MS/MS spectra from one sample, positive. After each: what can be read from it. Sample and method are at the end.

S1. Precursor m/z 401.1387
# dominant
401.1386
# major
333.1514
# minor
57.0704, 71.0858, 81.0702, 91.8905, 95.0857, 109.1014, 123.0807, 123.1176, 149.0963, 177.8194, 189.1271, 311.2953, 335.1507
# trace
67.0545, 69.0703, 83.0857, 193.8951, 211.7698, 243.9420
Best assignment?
Low-mass fragments fit 149.0963 C10H13O+, 123.1176 C9H15+, 123.0807 C8H11O+, 109.1014 C8H13+, 95.0857 C7H11+, 83.0857 C6H11+, 81.0702 C6H9+, 71.0858 C5H11+, 69.0703 C5H9+, 67.0545 C5H7+, 57.0704 C4H9+. Eluted at 6.4 min.

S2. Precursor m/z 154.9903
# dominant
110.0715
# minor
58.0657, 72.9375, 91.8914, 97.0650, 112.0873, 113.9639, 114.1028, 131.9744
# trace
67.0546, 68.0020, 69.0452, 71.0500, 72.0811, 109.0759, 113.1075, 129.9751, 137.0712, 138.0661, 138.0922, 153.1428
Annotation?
Unknown. Eluted at 6.8 min.

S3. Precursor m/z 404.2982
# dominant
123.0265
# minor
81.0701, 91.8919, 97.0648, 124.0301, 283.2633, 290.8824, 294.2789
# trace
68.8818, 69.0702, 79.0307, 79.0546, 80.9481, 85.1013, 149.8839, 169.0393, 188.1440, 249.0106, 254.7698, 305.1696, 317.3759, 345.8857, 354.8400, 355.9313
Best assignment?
Best ion formula, uncertain: C25H42NOS+. Eluted at 7.0 min.
Ranked candidates for C25H41NOS [M+H]+: 0.24 CC1CCC(C(C)(C)N2CC(C(C)C)C(C)(CSc3ccccc3)C2)C(O)C1; 0.76 none of these
Annotated peaks: 81.0701 C6H9+; 97.0648 C6H9O+; 123.0265 C7H7S+; 294.2789 C19H36NO+

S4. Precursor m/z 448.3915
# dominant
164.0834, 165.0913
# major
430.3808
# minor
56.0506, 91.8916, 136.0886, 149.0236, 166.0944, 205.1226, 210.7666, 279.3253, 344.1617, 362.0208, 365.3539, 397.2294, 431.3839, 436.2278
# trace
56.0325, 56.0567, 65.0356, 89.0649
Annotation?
Losses from the precursor: H2O to 430.3808. Tentative formulas, best first: C25H55NO3P+ (49% of fragment height); C27H50N3O2+ (49% of fragment height). Eluted at 8.1 min.

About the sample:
Species: Homo sapiens
Mass spectrometer: Q Exactive
Study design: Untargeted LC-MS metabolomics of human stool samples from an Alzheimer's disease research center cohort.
Material: stool
Project: U19 Stanford ADRC Samples
Accession: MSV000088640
